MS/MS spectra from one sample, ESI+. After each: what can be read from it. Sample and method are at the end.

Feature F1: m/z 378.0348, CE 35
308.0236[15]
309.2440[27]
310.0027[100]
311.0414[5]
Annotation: Reads as inorganic or metal-containing ion. A better scan would help confirm this. RT = 40.7 min

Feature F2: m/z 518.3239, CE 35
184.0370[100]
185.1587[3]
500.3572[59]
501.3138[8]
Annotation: Tentatively the lipid LPC 18:3 (C26H48NO7P, [M+H]+). A better scan would help confirm this. RT = 40.8 min.
Fragment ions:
184.0370 C4H11NO5P+

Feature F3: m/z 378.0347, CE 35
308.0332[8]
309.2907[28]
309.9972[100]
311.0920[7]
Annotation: Reads as inorganic or metal-containing ion. A better scan would help confirm this. RT = 40.8 min

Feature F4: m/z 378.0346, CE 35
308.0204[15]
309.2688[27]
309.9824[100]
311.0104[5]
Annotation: Reads as inorganic or metal-containing ion. A better scan would help confirm this. RT = 41.0 min

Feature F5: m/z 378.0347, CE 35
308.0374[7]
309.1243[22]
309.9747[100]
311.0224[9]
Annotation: Reads as inorganic or metal-containing ion. A better scan would help confirm this. RT = 41.3 min

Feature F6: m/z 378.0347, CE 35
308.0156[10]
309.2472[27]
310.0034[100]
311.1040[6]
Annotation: Reads as inorganic or metal-containing ion. A better scan would help confirm this. RT = 40.9 min

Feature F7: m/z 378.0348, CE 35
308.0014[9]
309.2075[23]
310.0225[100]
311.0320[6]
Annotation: Reads as inorganic or metal-containing ion. A better scan would help confirm this. RT = 41.2 min

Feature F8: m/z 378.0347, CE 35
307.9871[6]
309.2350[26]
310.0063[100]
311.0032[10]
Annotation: Reads as inorganic or metal-containing ion. A better scan would help confirm this. RT = 41.1 min

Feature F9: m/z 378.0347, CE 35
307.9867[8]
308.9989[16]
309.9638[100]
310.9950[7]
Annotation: Reads as inorganic or metal-containing ion. RT = 40.7 min

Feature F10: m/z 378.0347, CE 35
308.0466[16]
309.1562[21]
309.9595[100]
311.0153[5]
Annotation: Reads as inorganic or metal-containing ion. A better scan would help confirm this. RT = 41.2 min

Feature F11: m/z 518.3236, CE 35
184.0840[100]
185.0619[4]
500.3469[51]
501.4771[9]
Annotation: The ion is C26H49NO7P+. A better scan would help confirm this. Some main peaks are unassigned, so the spectrum may be mixed. RT = 40.7 min

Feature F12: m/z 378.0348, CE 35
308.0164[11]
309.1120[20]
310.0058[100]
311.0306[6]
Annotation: Reads as inorganic or metal-containing ion. A better scan would help confirm this. RT = 41.3 min

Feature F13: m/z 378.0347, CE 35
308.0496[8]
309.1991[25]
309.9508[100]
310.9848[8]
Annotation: Reads as inorganic or metal-containing ion. A better scan would help confirm this. RT = 40.9 min

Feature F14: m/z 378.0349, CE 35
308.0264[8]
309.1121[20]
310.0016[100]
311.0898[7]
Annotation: Reads as inorganic or metal-containing ion. A better scan would help confirm this. RT = 40.7 min

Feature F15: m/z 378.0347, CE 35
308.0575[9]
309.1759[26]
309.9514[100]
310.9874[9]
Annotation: Reads as inorganic or metal-containing ion. RT = 41.1 min

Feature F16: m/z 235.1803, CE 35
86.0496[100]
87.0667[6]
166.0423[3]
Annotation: Ion formula probably C14H23N2O+. Some main peaks are unassigned, so the spectrum may be mixed. RT = 41.2 min

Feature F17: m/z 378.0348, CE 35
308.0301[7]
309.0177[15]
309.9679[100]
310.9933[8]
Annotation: Reads as inorganic or metal-containing ion. A better scan would help confirm this. RT = 40.9 min

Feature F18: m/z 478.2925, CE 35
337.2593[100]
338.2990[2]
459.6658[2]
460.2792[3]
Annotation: Ion formula probably C23H45NO7P+. A better scan would help confirm this. RT = 40.7 min

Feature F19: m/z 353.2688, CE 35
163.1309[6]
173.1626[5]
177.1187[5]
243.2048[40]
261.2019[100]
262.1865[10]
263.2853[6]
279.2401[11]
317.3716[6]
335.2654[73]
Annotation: The ion is C21H37O4+. A better scan would help confirm this. Some main peaks are unassigned, so the spectrum may be mixed. RT = 40.8 min

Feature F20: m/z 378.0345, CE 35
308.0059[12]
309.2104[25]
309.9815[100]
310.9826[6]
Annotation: Reads as inorganic or metal-containing ion. RT = 41.3 min

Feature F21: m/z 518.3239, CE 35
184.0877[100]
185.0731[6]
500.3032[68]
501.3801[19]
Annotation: Tentatively the lipid LPC 18:3 (C26H48NO7P, [M+H]+). A better scan would help confirm this. RT = 40.7 min

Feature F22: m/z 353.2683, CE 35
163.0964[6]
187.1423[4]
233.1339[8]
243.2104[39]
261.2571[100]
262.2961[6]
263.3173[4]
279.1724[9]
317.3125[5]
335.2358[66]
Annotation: Likely formula C21H36O4 ([M+H]+, ion C21H37O4+). A better scan would help confirm this. RT = 40.9 min.
Fragment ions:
163.0964 C7H15O4+ (loss of C14H22)
243.2104 C18H27+ (loss of C3H10O4)
261.2571 C19H33+ (loss of C2H4O4)

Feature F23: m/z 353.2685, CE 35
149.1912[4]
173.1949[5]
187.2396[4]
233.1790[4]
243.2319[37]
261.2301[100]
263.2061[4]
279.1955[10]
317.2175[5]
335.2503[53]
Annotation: The ion is C21H37O4+. A better scan would help confirm this. Some main peaks are unassigned, so the spectrum may be mixed. RT = 40.8 min

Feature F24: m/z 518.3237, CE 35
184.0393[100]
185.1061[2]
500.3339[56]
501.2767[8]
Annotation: Tentatively the lipid LPC 18:3 (C26H48NO7P, [M+H]+). A better scan would help confirm this. RT = 40.8 min.
Fragment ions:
184.0393 C11H6NO2+

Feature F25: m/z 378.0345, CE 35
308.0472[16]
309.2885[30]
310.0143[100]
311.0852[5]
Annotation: Reads as inorganic or metal-containing ion. A better scan would help confirm this. RT = 41.0 min

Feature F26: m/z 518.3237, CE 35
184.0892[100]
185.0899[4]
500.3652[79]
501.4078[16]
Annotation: Tentatively the lipid LPC 18:3 (C26H48NO7P, [M+H]+). A better scan would help confirm this. RT = 40.7 min

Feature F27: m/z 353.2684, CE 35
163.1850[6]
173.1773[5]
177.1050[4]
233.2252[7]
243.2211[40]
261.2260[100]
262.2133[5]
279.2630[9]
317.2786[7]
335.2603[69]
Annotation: The ion is C21H37O4+. A better scan would help confirm this. Some main peaks are unassigned, so the spectrum may be mixed. RT = 40.9 min

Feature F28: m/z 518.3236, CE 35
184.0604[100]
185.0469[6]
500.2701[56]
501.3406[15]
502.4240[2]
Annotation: Tentatively the lipid LPC 18:3 (C26H48NO7P, [M+H]+). A better scan would help confirm this. RT = 40.7 min.
Fragment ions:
184.0604 C8H10NO4+

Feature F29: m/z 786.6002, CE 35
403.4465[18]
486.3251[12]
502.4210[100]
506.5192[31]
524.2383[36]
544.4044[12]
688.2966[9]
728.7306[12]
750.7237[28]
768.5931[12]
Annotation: Ion formula probably C44H85NO8P+. RT = 41.1 min

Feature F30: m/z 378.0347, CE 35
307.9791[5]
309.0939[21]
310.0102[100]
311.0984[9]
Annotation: Reads as inorganic or metal-containing ion. A better scan would help confirm this. RT = 41.0 min

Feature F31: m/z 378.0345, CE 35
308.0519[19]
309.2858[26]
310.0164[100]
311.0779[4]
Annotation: Reads as inorganic or metal-containing ion. A better scan would help confirm this. RT = 41.2 min

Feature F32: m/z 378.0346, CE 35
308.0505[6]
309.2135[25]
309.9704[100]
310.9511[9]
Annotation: Reads as inorganic or metal-containing ion. A better scan would help confirm this. RT = 40.9 min

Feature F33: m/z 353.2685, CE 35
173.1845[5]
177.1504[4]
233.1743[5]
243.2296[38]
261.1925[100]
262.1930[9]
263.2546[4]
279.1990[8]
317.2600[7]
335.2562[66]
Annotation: The ion is C21H37O4+. A better scan would help confirm this. RT = 40.9 min.
Fragment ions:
233.1743 C12H25O4+ (loss of C9H12)
243.2296 C15H31O2+ (loss of C6H6O2)
335.2562 C21H35O3+ (loss of H2O)

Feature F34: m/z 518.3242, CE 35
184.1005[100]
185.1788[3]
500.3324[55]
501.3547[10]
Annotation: The ion is C26H49NO7P+. Class: Glycerophospholipids. A better scan would help confirm this. RT = 40.8 min

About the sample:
Listed for the study as a whole: Jatropha curcas, blank sample
Mass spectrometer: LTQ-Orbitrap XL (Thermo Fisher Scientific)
Sample metadata: dev stage: stage 1 (female flower-buds); organism: Jatropha curcas; isolate: KDRI2022_SE15_JC0001; tissue: fruit
Title: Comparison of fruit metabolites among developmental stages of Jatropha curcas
